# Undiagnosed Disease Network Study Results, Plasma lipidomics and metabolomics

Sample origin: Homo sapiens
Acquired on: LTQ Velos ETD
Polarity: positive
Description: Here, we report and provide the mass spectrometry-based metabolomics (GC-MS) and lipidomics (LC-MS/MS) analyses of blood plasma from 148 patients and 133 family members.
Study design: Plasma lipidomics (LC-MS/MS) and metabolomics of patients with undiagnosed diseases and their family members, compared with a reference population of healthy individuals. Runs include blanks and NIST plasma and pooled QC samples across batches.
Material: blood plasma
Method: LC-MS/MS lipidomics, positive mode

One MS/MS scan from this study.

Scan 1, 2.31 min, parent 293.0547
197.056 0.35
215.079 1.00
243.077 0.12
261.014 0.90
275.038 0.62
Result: Likely inorganic or metal-containing ion. This scan alone may not settle the call. Confidence 0.78.
